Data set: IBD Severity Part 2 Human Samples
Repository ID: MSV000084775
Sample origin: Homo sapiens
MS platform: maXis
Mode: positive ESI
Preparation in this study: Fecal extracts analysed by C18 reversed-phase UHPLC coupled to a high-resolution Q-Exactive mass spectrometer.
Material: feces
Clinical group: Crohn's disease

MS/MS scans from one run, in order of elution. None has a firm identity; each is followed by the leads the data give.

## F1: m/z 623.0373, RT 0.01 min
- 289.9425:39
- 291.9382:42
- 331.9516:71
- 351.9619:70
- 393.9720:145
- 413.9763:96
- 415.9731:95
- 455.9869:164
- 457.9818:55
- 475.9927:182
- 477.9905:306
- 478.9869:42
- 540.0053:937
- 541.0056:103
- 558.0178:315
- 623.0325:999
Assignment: Reads as inorganic or metal-containing ion. A better scan would help confirm this. Confidence 0.76.

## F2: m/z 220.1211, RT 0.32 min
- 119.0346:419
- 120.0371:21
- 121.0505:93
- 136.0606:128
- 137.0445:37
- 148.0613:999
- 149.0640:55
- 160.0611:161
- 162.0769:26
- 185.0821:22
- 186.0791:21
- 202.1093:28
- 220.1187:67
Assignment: Likely formula C10H13N5O ([M+H]+, ion C10H14N5O+). Class: Imidazopyrimidines. Confidence 0.89.
Assigned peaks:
  119.0346 C5H3N4+ loss of C5H11NO
  121.0505 C5H5N4+ loss of C5H9NO
  136.0606 C5H6N5+ loss of C5H8O
  148.0613 C6H6N5+ loss of C4H8O
  160.0611 C7H6N5+ loss of C3H8O
  220.1187 C10H14N5O+ (precursor)
Ranked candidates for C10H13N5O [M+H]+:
  Zeatin, CC(=CCNc1nc[nH]c2ncnc1-2)CO (0.23)
  other (0.77)

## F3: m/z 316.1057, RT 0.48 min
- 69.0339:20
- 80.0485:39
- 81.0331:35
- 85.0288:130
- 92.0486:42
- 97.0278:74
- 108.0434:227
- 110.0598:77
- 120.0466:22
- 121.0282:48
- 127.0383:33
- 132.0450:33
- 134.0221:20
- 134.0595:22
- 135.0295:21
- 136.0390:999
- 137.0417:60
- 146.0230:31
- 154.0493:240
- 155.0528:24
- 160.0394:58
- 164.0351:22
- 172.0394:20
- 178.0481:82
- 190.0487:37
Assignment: Likely formula C13H17NO8 ([M+H]+, ion C13H18NO8+). A better scan would help confirm this. Confidence 0.71.
Assigned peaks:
  85.0288 C4H5O2+
  92.0486 C6H6N+
  97.0278 C5H5O2+
  108.0434 C6H6NO+
  110.0598 C6H8NO+
  121.0282 C7H5O2+ loss of C6H13NO6
  136.0390 C7H6NO2+ loss of C6H12O6
  154.0493 C7H8NO3+ loss of C6H10O5
  160.0394 C9H6NO2+ loss of C4H12O6
  178.0481 C9H8NO3+ loss of C4H10O5
Ranked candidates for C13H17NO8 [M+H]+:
  O=C(O)c1cccc(O)c1NCC(=O)C(O)C(O)C(O)CO (in silico) (0.08)
  O=C(O)c1cccc(O)c1NCC1(O)OC(CO)C(O)C1O (in silico) (0.03)
  other (0.89)

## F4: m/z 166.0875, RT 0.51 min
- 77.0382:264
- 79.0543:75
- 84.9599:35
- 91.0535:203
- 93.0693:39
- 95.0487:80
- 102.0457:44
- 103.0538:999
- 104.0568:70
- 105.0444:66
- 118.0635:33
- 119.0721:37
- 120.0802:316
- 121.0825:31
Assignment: [M+H]+ of C9H11NO2; best candidate, uncertain: Phenylalanine, NC(Cc1ccccc1)C(=O)O. Confidence 0.67.
Assigned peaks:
  77.0382 C6H5+ loss of C3H7NO2
  79.0543 C6H7+ loss of C3H5NO2
  91.0535 C7H7+ loss of C2H5NO2
  95.0487 C6H7O+ loss of C3H5NO
  103.0538 C8H7+ loss of CH5NO2
  120.0802 C8H10N+ loss of CH2O2
Ranked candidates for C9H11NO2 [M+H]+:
  Phenylalanine, NC(Cc1ccccc1)C(=O)O (0.67)
  other (0.33)

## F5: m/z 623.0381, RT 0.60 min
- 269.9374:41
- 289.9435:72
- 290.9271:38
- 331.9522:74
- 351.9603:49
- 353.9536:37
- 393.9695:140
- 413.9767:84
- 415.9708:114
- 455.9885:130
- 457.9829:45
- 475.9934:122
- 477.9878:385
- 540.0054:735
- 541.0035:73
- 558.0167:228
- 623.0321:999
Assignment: Reads as inorganic or metal-containing ion. A better scan would help confirm this. Confidence 0.77.

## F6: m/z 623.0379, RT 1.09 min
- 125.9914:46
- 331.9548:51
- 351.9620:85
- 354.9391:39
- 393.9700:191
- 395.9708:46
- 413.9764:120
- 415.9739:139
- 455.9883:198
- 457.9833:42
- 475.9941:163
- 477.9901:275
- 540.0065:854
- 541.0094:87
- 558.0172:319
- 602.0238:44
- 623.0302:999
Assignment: Reads as inorganic or metal-containing ion. A better scan would help confirm this. Confidence 0.78.

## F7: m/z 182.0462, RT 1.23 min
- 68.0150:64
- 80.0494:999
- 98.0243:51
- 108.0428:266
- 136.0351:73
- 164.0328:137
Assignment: Tentative composition C8H8NO4+. A better scan would help confirm this. Confidence 0.77.
Assigned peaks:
  80.0494 C5H6N+ loss of C3H2O4
  98.0243 C4H4NO2+ loss of C4H4O2
  108.0428 C6H6NO+ loss of C2H2O3
  164.0328 C8H6NO3+ loss of H2O

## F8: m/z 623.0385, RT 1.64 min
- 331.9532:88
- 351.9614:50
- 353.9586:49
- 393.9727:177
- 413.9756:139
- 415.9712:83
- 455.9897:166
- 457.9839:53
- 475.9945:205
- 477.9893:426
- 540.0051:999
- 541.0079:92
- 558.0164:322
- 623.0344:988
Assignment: Reads as inorganic or metal-containing ion. A better scan would help confirm this. Confidence 0.77.

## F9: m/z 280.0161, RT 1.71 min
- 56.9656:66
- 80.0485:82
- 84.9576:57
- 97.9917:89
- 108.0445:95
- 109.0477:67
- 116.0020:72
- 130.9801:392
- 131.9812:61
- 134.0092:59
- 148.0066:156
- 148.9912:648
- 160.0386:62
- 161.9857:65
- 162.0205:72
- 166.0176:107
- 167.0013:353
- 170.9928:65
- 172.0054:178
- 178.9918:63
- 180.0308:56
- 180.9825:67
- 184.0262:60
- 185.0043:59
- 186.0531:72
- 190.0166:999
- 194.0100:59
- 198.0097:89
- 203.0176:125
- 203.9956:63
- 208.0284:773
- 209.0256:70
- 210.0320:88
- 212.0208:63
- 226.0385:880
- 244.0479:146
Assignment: Reads as metal adduct ion. Confidence 0.79.

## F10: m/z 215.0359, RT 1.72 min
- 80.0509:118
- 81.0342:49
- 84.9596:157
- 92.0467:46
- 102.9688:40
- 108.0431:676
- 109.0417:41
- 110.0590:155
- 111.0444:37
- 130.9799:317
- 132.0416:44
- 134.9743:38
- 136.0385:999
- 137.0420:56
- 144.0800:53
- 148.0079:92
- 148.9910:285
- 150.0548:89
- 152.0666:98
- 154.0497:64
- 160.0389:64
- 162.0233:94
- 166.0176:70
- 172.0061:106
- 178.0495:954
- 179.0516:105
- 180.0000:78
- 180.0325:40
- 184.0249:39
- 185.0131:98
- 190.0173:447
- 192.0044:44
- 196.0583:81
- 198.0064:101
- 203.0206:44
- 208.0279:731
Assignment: Likely calcium adduct ion: CaC8H14NOCl+. Confidence 0.61.

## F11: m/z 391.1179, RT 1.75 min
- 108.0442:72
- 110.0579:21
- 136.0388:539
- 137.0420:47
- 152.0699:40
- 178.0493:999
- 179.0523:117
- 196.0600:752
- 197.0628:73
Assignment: Tentative composition C18H19N2O8+. This ion alone may not settle the call. Confidence 0.57.
Assigned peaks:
  108.0442 C6H6NO+
  136.0388 C7H6NO2+
  152.0699 C8H10NO2+
  178.0493 C9H8NO3+
  196.0600 C9H10NO4+ loss of C9H9NO4

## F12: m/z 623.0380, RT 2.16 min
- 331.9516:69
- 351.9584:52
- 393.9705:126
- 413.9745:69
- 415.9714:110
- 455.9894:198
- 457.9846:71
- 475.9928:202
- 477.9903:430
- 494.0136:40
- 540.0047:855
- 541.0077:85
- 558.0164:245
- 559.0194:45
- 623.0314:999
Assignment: Reads as inorganic or metal-containing ion. A better scan would help confirm this. Confidence 0.78.

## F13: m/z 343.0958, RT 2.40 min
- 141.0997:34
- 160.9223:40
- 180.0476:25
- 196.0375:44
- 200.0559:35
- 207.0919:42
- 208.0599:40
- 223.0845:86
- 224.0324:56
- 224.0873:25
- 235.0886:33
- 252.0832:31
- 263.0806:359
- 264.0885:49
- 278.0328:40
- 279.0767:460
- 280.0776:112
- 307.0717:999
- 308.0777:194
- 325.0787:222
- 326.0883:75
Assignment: Likely formula C17H14N2O6 ([M+H]+, ion C17H15N2O6+). Confidence 0.84.
Assigned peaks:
  207.0919 C14H11N2+ loss of C3H4O6
  208.0599 C10H10NO4+ loss of C7H5NO2
  223.0845 C14H11N2O+ loss of C3H4O5
  263.0806 C16H11N2O2+ loss of CH4O4
  279.0767 C16H11N2O3+ loss of CH2O2 + H2O
  307.0717 C17H11N2O4+ loss of 2 H2O
  325.0787 C17H13N2O5+ loss of H2O

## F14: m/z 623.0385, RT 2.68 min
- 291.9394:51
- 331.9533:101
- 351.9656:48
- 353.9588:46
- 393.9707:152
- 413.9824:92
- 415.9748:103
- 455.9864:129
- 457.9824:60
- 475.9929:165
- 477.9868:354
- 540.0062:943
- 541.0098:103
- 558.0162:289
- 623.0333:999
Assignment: Reads as inorganic or metal-containing ion. A better scan would help confirm this. Confidence 0.77.

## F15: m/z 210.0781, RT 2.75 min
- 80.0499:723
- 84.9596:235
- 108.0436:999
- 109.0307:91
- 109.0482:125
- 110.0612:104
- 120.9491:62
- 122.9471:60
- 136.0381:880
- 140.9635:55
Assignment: [M+H]+ of C10H11NO4; best candidate, uncertain: 2-hydroxy-5-(propanoylamino)benzoic acid, CCC(=O)Nc1ccc(O)c(C(=O)O)c1. Class: Benzene and substituted derivatives. Confidence 0.61.
Assigned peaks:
  80.0499 C5H6N+ loss of C5H6O4
  108.0436 C6H6NO+ loss of C4H6O3
  110.0612 C6H8NO+ loss of C4H4O3
  136.0381 C7H6NO2+ loss of C3H6O2
Ranked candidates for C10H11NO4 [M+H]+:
  2-hydroxy-5-(propanoylamino)benzoic acid, CCC(=O)Nc1ccc(O)c(C(=O)O)c1 (0.61)
  other (0.39)

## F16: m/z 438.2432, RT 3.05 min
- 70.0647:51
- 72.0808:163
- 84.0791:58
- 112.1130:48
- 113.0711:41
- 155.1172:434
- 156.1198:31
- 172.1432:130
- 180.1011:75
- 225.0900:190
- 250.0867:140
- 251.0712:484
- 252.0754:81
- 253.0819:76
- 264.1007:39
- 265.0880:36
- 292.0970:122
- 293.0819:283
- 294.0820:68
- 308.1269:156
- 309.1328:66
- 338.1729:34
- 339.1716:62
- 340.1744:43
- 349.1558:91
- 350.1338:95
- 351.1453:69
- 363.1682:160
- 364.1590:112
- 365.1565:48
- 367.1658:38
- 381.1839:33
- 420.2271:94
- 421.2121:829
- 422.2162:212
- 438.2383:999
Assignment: [M+H]+ of C25H31N3O4, probably Lunarine, O=C1CCC23C=CC(=O)NCCCCNCCCNC(=O)C=Cc4ccc(c2c4)OC3C1. Class: Coumarans. Confidence 0.83.
Assigned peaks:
  70.0647 C4H8N+
  72.0808 C4H10N+
  84.0791 C5H10N+
  112.1130 C7H14N+
  113.0711 C5H9N2O+
  155.1172 C8H15N2O+
  172.1432 C8H18N3O+
  180.1011 C10H14NO2+
  225.0900 C15H13O2+
  250.0867 C16H12NO2+ loss of C9H20N2O2
  251.0712 C16H11O3+ loss of C9H21N3O
  253.0819 C16H13O3+ loss of C9H19N3O
  264.1007 C17H14NO2+ loss of C8H18N2O2
  292.0970 C18H14NO3+ loss of C7H18N2O
  293.0819 C18H13O4+ loss of C7H19N3
  308.1269 C19H18NO3+ loss of C6H14N2O
  338.1729 C21H24NO3+ loss of C4H8N2O
  350.1338 C21H20NO4+ loss of C4H12N2
  363.1682 C22H23N2O3+ loss of C3H9NO
  420.2271 C25H30N3O3+ loss of H2O
  421.2121 C25H29N2O4+ loss of NH3
  438.2383 C25H32N3O4+ (precursor)
Ranked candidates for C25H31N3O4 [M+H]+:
  Lunarine, O=C1CCC23C=CC(=O)NCCCCNCCCNC(=O)C=Cc4ccc(c2c4)OC3C1 (0.83)
  O=C1CCC23C=CC(=O)NCCCNCCCCNC(=O)C=Cc4ccc(c2c4)OC3C1 (0.11)
  other (0.06)
